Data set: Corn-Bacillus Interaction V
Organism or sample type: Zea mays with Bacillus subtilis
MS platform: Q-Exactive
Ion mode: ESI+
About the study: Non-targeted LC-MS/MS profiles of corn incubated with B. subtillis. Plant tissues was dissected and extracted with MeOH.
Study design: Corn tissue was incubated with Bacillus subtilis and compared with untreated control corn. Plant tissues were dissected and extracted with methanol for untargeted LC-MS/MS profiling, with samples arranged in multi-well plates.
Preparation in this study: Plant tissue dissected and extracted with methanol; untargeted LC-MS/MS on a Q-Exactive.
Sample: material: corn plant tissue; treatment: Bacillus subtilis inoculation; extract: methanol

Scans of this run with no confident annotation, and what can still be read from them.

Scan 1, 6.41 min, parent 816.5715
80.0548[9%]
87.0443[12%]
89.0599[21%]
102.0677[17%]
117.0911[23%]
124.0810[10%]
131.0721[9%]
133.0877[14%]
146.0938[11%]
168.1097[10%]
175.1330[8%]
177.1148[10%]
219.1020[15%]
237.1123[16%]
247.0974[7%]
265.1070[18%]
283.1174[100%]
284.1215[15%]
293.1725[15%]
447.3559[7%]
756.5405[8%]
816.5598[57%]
Fragments with one fitting formula: 89.0599 C4H9O2+, 87.0443 C4H7O2+. Possible markers: 89.0599 (polyethylene glycol unit). No confident formula. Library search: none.

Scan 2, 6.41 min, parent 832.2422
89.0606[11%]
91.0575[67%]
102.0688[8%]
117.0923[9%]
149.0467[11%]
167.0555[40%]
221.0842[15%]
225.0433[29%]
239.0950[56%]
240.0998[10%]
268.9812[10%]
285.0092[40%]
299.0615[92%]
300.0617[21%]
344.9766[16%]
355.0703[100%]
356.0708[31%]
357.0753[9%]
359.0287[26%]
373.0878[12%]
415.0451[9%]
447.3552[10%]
Reads as siloxane background ion.

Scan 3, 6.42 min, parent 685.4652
81.0701[13%] <C6H9+>
83.0857[5%] <C6H11+>
85.1022[5%] <C6H13+>
87.0449[4%] <C4H7O2+>
89.0608[3%]
95.0857[12%] <C7H11+>
99.0805[6%] <C6H11O+>
109.1013[7%] <C8H13+>
115.0753[8%] <C6H11O2+>
117.0912[9%] <C6H13O2+>
124.0822[3%]
133.0875[3%]
134.9818[14%]
157.1227[13%] <C9H17O2+>
169.0283[4%]
175.1353[4%]
233.1779[3%]
447.3530[4%]
551.5157[3%]
573.4855[6%]
575.5040[28%]
685.4648[100%] <C41H65O8+ precursor>
Tentative composition C41H65O8+. Another ion of the same compound would help confirm this.

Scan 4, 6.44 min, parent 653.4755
80.0550[2%]
81.0707[5%] <C6H9+>
87.0450[7%] <C4H7O2+>
89.0598[8%]
95.0862[3%] <C7H11+>
102.0686[6%]
117.0923[7%]
133.0877[6%]
149.0600[15%] <C9H9O2+>
177.0569[5%]
193.0514[3%]
221.0481[8%]
239.0555[31%] <C11H11O6+>
282.2832[7%]
295.1177[11%] <C15H19O6+>
306.2836[2%]
317.1755[2%] <C19H25O4+>
317.2090[49%] <C18H30NaO3+>
318.2120[12%]
337.2782[2%]
373.2356[13%]
653.4760[100%] <C39H66NaO6+ precursor>
Tentative composition C39H66NaO6+.

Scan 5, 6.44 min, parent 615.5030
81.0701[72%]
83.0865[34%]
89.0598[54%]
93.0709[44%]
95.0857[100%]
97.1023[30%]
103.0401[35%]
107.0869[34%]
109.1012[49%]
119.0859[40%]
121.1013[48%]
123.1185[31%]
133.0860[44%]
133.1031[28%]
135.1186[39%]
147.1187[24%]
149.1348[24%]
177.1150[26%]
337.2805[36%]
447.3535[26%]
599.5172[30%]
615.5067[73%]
Fragments with one fitting formula: 121.1013 C9H13+, 119.0859 C9H11+, 109.1012 C8H13+, 95.0857 C7H11+, 93.0709 C7H9+, 89.0598 C4H9O2+, 83.0865 C6H11+, 81.0701 C6H9+. Possible markers: 89.0598 (polyethylene glycol unit). No confident formula. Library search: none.

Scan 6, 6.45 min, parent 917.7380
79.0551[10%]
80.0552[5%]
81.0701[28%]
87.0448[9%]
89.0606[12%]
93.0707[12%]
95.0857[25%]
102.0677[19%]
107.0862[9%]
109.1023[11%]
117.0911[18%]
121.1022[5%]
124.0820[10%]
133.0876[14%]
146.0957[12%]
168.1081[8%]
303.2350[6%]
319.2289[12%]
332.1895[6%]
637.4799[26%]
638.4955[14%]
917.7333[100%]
Fragments with one fitting formula: 146.0957 C10H12N+, 107.0862 C8H11+, 95.0857 C7H11+, 93.0707 C7H9+, 89.0606 C4H9O2+, 87.0448 C4H7O2+, 81.0701 C6H9+, 79.0551 C6H7+. Possible markers: 89.0606 (polyethylene glycol unit). No confident formula. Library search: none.

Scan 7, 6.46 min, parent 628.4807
141.0547[7%] <C7H9O3+>
149.0599[32%] <C9H9O2+>
151.0756[29%] <C9H11O2+>
167.0703[9%] <C9H11O3+>
169.0498[42%] <C8H9O4+>
169.0863[15%] <C9H13O3+>
177.0573[8%]
179.0341[21%] <C9H7O4+>
179.0709[9%] <C10H11O3+>
195.0654[45%] <C10H11O4+>
197.0811[29%] <C10H13O4+>
221.0448[71%] <C11H9O5+>
222.0484[9%]
223.0610[33%] <C11H11O5+>
239.0551[58%] <C11H11O6+>
240.0584[9%]
241.0709[100%] <C11H13O6+>
259.0806[8%] <C11H15O7+>
295.1175[21%] <C15H19O6+>
297.1329[45%] <C15H21O6+>
313.1281[14%] <C15H21O7+>
355.0706[11%]
C35H66NO8+; most likely C35H62O8 as [M+NH4]+. No structure assigned.

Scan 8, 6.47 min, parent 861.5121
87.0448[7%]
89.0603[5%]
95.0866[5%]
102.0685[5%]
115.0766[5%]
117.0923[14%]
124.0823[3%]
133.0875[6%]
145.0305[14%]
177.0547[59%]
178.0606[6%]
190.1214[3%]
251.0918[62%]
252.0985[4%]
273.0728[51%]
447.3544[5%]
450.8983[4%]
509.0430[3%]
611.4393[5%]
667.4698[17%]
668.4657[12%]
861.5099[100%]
Fragments with one fitting formula: 89.0603 C4H9O2+, 87.0448 C4H7O2+. No confident formula. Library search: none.

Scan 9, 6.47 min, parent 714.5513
81.0701[20%] <C6H9+>
87.0443[9%] <C4H7O2+>
89.0599[13%]
93.0700[10%] <C7H9+>
95.0856[24%] <C7H11+>
102.0677[12%]
107.0857[8%] <C8H11+>
109.1012[10%] <C8H13+>
117.0911[9%] <C6H13O2+>
121.1014[12%] <C9H13+>
124.0821[9%]
133.0863[14%]
135.1169[8%] <C10H15+>
250.2527[9%] <C17H32N+>
262.2528[100%] <C18H32N+>
263.2579[20%]
280.2683[8%]
282.2787[9%] <C18H36NO+>
516.4767[13%] <C34H62NO2+>
536.5043[30%] <C34H66NO3+>
575.5021[12%] <C37H67O4+>
599.5049[13%] <C39H67O4+>
A weak lead: HexCer 34:2;O3, C40H75NO9, [M+H]+.

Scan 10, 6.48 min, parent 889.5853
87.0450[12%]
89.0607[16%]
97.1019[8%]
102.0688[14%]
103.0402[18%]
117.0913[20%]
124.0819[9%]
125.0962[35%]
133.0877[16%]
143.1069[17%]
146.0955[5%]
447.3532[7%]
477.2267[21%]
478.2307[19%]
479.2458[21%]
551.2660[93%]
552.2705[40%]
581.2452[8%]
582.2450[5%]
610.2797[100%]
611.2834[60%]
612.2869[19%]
Fragments with one fitting formula: 143.1069 C8H15O2+, 117.0913 C6H13O2+, 97.1019 C7H13+, 89.0607 C4H9O2+, 87.0450 C4H7O2+. Possible markers: 89.0607 (polyethylene glycol unit). No confident formula. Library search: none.

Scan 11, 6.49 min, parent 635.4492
80.0554[5%]
83.0862[1%] <C6H11+>
87.0452[4%]
89.0599[11%]
102.0678[6%]
109.1021[2%] <C8H13+>
115.0770[4%]
117.0912[8%] <C6H13O2+>
124.0824[4%]
133.0861[6%]
146.0958[3%]
168.1073[5%]
173.1000[2%]
175.1347[3%]
177.1150[3%]
233.1786[1%]
411.2052[1%]
447.3544[2%]
522.3206[1%]
523.3251[15%] <C27H48NaO8+>
524.3369[4%]
635.4493[100%] <C35H64NaO8+ precursor>
C35H64NaO8+; most likely C35H64O8 as [M+Na]+. No structure assigned. This scan alone may not settle the call.

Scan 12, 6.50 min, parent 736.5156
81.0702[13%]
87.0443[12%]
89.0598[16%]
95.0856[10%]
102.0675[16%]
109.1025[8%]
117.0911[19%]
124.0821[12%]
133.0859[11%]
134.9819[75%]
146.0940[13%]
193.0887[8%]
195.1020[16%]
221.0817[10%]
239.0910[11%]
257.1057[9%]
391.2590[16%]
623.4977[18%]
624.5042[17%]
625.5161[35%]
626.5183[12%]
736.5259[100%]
Fragments with one fitting formula: 95.0856 C7H11+, 89.0598 C4H9O2+, 87.0443 C4H7O2+, 81.0702 C6H9+. Possible markers: 89.0598 (polyethylene glycol unit). No confident formula. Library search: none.

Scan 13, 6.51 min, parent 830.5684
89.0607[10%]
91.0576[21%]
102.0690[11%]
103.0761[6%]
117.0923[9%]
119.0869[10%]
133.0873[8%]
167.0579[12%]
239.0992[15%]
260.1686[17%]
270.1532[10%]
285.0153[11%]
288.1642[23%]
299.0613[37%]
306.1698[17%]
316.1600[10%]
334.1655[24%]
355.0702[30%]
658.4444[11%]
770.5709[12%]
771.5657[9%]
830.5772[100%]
Fragments with one fitting formula: 103.0761 C5H11O2+, 89.0607 C4H9O2+. Possible markers: 89.0607 (polyethylene glycol unit). No confident formula. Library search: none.

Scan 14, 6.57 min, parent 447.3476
145.0286[22%] <C9H5O2+>
177.0548[100%] <C10H9O3+>
178.0582[12%]
195.0652[19%] <C10H11O4+>
Tentatively octadecyl (E)-3-(4-hydroxy-3-methoxyphenyl)prop-2-enoate, CCCCCCCCCCCCCCCCCCOC(=O)C=Cc1ccc(O)c(OC)c1 or a related isomer (C28H46O4, [M+H]+). Likely class: Cinnamic acids and derivatives.
Candidates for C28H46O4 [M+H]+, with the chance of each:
octadecyl (E)-3-(4-hydroxy-3-methoxyphenyl)prop-2-enoate, CCCCCCCCCCCCCCCCCCOC(=O)C=Cc1ccc(O)c(OC)c1: 56%
COc1cc(C=CC(=O)OCCCCCCCCCCCCCCCC(C)C)ccc1O: 11%
none of these: 33%

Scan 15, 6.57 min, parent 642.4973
89.0599[13%]
117.0924[5%]
121.0664[5%]
133.0859[9%]
137.0614[6%]
147.0456[5%]
149.0599[33%] <C9H9O2+>
165.0549[16%] <C9H9O3+>
175.0414[6%]
177.1150[6%]
181.0521[5%]
193.0497[33%] <C10H9O4+>
194.0544[4%]
211.0603[52%] <C10H11O5+>
212.0664[6%]
213.0758[11%] <C10H13O5+>
229.0494[5%] <C13H9O4+>
229.0709[100%] <C10H13O6+>
230.0741[12%]
253.0749[7%]
341.1967[9%] <C18H29O6+>
447.3531[7%]
Tentative composition C36H68NO8+.
Candidates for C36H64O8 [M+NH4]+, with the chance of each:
CC(C)CCCCCCCCCCOC(=O)C1CC(C(=O)O)C(C(=O)O)CC1C(=O)OCCCCCCCCCCC(C)C: 11%
none of these: 89%

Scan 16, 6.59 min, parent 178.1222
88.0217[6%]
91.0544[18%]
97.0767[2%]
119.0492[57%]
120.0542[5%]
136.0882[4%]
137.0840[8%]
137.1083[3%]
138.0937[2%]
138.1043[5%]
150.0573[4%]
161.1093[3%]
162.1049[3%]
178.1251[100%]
Mass differences fit C3H9N to 119.0492. Fragments with one fitting formula: 91.0544 C7H7+. Possible markers: 91.0544 (benzyl or tropylium). Ranked ion formulas (unconfirmed): C11H16NO+ (55% of fragment height). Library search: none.

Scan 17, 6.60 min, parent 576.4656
77.0058[4%] <C2H5OS+>
83.0857[6%] <C6H11+>
85.1013[14%] <C6H13+>
95.0856[3%]
97.1012[11%] <C7H13+>
105.0006[100%] <C3H5O2S+>
111.1169[9%] <C8H15+>
123.0111[8%] <C3H7O3S+>
273.1880[6%] <C15H29O2S+>
291.1985[6%] <C15H31O3S+>
345.2098[12%]
447.3473[4%]
531.4077[8%] <C30H59O5S+ loss of C2H7N>
532.4108[3%]
C32H66NO5S+; most likely C32H62O5S as [M+NH4]+. No structure assigned.
Candidates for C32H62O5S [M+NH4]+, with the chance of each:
CCCCCCCCCCCCCCOC(=O)CCS(=O)CCC(=O)OCCCCCCCCCCCC (in silico): 19%
none of these: 81%

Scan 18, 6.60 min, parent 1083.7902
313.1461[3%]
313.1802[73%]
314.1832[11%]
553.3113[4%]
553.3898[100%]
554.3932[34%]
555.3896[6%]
Tentative composition C60H116NaO10S2+. Another ion of the same compound would help confirm this. Some main peaks are unassigned, so the spectrum may be mixed.

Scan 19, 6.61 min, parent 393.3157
81.0708[4%] <C6H9+>
83.0857[9%] <C6H11+>
89.0608[4%]
95.0866[3%] <C7H11+>
109.1014[6%] <C8H13+>
121.1020[3%]
123.1179[2%]
125.1339[3%]
195.1247[3%]
199.1150[5%]
211.1516[4%]
224.1579[3%]
253.1593[7%] <C18H21O+>
267.1746[7%] <C19H23O+>
268.1819[69%] <C19H24O+•>
269.1864[19%]
393.3157[100%] <C28H41O+ precursor>
Tentatively Ergosta-4,6,8(14),22-tetraen-3-one, CC(C)C(C)C=CC(C)C1CCC2=C3C=CC4=CC(=O)CCC4(C)C3CCC21C (C28H40O, [M+H]+).
Candidates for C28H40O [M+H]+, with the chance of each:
Ergosta-4,6,8(14),22-tetraen-3-one, CC(C)C(C)C=CC(C)C1CCC2=C3C=CC4=CC(=O)CCC4(C)C3CCC21C: 52%
none of these: 48%

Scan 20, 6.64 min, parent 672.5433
80.0554[9%]
87.0450[9%] <C4H7O2+>
89.0600[17%]
102.0677[19%]
115.0768[8%]
117.0924[18%]
124.0809[14%]
133.0861[17%]
139.0766[5%]
146.0935[12%]
167.0730[9%]
168.1090[9%]
177.1152[9%]
185.0838[7%]
190.1231[9%] <C12H16NO+>
195.0681[8%]
213.0758[100%] <C10H13O5+>
214.0830[19%] <C10H14O5+•>
231.0906[8%]
322.3176[7%]
343.2169[6%]
447.3565[7%]
Tentative composition C38H74NO8+. This spectrum alone may not be enough to confirm it.
Candidates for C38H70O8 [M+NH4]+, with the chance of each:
CCCCCCCCCCCCCCCCCCc1ccc(OCCOCCOCCOCCOCCOCCOCCO)cc1: 10%
none of these: 90%

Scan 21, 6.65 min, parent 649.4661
80.0546[4%]
81.0700[3%] <C6H9+>
89.0600[4%]
102.0676[5%]
117.0912[4%] <C6H13O2+>
124.0807[4%]
146.0938[3%]
149.0597[5%] <C9H9O2+>
167.0703[6%] <C9H11O3+>
190.1218[4%]
195.0652[7%] <C10H11O4+>
213.0760[32%] <C10H13O5+>
214.0801[4%]
286.1442[4%]
305.1743[4%]
337.2738[5%] <C21H37O3+>
365.1945[3%] <C18H30NaO6+>
477.3190[9%] <C26H46NaO6+>
537.3385[9%] <C28H50NaO8+>
589.4442[10%] <C34H62NaO6+ loss of C2H4O2>
590.4464[5%]
649.4653[100%] <C36H66NaO8+ precursor>
C36H66NaO8+; most likely C36H66O8 as [M+Na]+. No structure assigned. This scan alone may not settle the call.

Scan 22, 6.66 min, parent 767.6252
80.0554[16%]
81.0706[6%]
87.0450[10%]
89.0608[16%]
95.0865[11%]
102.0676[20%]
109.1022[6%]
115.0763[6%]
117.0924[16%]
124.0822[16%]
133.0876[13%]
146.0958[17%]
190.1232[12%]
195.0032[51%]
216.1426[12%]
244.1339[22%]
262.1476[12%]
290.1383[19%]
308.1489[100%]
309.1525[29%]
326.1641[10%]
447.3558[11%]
Fragments with one fitting formula: 146.0958 C10H12N+, 115.0763 C6H11O2+, 109.1022 C8H13+, 95.0865 C7H11+, 87.0450 C4H7O2+, 81.0706 C6H9+. No confident formula. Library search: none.
